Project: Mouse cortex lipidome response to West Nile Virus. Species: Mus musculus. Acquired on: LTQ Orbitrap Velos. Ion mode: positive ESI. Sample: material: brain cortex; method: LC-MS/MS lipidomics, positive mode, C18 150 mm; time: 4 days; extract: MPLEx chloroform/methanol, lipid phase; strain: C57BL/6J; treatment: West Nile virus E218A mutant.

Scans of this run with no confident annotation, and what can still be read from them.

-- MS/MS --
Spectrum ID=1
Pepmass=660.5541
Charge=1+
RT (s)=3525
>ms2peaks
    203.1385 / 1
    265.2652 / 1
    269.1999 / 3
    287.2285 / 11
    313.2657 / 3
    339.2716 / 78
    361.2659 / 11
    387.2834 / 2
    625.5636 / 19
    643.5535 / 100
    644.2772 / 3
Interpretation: Best ion formula, uncertain: C41H74NO5+. A better scan would help confirm this.

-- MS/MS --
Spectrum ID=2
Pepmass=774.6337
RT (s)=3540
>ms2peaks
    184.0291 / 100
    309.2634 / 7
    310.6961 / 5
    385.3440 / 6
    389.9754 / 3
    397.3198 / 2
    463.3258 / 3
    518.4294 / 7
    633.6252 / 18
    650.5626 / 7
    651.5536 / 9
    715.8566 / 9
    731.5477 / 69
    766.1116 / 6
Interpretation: The ion is C44H89NO7P+. A better scan would help confirm this.

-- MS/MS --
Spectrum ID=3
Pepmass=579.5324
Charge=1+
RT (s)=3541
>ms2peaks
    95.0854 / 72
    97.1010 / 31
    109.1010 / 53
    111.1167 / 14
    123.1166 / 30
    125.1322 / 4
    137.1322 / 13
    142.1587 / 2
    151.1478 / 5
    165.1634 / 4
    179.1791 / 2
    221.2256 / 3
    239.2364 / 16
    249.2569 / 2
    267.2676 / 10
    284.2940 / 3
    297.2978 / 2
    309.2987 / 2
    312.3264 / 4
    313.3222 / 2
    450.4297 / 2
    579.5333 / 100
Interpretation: Assigned ions: 109.1010 C8H13+, 95.0854 C7H11+. Best ion formula, uncertain: C37H71O4+.

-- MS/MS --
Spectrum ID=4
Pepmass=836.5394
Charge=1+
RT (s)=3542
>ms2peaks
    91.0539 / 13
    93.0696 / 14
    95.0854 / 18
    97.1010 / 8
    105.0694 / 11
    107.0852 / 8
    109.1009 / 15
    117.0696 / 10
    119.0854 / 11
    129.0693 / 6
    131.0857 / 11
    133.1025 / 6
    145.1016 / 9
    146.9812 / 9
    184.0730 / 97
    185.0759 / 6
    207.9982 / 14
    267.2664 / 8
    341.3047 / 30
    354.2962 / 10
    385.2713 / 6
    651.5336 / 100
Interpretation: Assigned ions: 341.3047 C21H41O3+, 184.0730 C5H15NO4P+, 109.1009 C8H13+, 95.0854 C7H11+. Tentatively the lipid PS 40:6 (C46H78NO10P, [M+H]+).

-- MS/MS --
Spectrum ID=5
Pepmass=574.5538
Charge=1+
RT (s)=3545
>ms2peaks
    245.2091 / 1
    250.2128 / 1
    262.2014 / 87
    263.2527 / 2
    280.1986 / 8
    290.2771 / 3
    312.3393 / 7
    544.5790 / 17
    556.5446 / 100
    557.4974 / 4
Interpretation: Mass differences fit H2O to 556.5446. The ion is C38H72NO2+. A better scan would help confirm this. Some main peaks are unassigned, so the spectrum may be mixed.

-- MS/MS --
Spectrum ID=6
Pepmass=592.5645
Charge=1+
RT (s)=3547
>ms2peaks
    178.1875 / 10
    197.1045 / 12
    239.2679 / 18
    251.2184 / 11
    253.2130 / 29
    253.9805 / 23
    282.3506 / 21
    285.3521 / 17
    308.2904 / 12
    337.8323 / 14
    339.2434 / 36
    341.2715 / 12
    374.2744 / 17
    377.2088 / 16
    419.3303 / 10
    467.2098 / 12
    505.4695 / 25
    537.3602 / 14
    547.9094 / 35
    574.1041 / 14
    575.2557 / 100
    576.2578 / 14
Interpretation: The ion is C38H74NO3+. A better scan would help confirm this. Some main peaks are unassigned, so the spectrum may be mixed.

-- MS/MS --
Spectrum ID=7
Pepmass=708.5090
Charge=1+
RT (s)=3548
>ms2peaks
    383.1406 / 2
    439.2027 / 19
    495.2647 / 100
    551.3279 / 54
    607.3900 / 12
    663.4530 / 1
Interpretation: Ranked ion formulas (unconfirmed): C44H71NO4P+ (100% of fragment height). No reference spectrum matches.

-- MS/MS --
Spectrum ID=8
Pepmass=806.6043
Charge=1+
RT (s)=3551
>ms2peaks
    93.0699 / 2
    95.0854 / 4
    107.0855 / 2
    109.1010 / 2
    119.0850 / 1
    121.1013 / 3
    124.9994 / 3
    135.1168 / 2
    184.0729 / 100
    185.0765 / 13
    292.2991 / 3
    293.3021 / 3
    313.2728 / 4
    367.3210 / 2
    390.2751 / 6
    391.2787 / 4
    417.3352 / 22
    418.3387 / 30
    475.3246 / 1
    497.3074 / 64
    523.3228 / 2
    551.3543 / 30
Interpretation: Best ion formula, uncertain: C47H85NO7P+. A better scan would help confirm this.

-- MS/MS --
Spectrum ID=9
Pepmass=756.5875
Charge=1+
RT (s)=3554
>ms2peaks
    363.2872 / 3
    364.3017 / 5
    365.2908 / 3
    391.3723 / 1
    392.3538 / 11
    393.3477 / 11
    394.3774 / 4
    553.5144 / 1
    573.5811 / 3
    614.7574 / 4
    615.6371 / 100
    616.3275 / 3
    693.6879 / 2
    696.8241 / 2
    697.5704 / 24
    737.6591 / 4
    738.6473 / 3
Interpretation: The ion is C43H83NO7P+. A better scan would help confirm this.

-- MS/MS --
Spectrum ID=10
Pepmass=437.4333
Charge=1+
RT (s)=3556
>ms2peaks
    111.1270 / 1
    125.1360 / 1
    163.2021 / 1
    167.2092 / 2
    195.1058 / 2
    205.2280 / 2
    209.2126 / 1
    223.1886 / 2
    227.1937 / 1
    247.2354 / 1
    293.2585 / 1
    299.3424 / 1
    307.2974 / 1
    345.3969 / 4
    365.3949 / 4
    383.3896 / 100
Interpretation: Best ion formula, uncertain: C29H57O2+. This ion alone may not settle the call.

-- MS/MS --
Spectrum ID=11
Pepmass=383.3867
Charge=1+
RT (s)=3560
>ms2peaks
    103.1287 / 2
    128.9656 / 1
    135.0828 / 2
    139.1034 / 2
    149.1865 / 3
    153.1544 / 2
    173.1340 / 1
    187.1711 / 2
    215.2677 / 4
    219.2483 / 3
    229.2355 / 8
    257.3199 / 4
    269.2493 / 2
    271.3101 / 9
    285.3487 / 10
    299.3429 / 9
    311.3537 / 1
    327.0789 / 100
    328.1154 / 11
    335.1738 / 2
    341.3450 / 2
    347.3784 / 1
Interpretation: Best ion formula, uncertain: C25H51O2+. A better scan would help confirm this. Some main peaks are unassigned, so the spectrum may be mixed.

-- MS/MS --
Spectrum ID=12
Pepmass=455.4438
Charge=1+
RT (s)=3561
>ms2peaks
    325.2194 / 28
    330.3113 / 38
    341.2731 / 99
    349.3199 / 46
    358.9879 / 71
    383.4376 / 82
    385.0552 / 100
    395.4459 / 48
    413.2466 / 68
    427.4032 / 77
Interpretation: Best ion formula, uncertain: C29H59O3+. A better scan would help confirm this.

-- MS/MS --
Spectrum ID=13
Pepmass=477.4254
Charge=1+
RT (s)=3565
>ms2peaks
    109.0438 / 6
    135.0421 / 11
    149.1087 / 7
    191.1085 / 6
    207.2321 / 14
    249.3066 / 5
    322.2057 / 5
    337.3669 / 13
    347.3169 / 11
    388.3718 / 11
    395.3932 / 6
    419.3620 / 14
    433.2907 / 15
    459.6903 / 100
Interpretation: Best ion formula, uncertain: C29H58NaO3+. This ion alone may not settle the call.

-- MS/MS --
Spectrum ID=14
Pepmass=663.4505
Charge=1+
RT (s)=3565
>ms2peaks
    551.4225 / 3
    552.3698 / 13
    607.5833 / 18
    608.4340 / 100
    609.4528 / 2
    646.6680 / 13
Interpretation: [M+H]+ of C42H63O4P, probably Tris(2,4-di-tert-butylphenyl)phosphate, CC(C)(C)c1ccc(OP(=O)(Oc2ccc(C(C)(C)C)cc2C(C)(C)C)Oc2ccc(C(C)(C)C)cc2C(C)(C)C)c(C(C)(C)C)c1. Likely class: Organic phosphoric acids and derivatives. A better scan would help confirm this.
Candidates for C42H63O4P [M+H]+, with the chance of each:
  Tris(2,4-di-tert-butylphenyl)phosphate, CC(C)(C)c1ccc(OP(=O)(Oc2ccc(C(C)(C)C)cc2C(C)(C)C)Oc2ccc(C(C)(C)C)cc2C(C)(C)C)c(C(C)(C)C)c1 (0.77)
  something else (0.23)

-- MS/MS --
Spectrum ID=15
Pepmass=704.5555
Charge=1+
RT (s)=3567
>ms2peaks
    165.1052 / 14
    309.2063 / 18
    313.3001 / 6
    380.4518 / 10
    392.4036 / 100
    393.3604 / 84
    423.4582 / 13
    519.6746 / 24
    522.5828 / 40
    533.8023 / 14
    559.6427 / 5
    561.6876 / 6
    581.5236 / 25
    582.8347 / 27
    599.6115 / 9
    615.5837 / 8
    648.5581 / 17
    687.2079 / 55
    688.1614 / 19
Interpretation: Best ion formula, uncertain: C39H79NO7P+. A better scan would help confirm this.
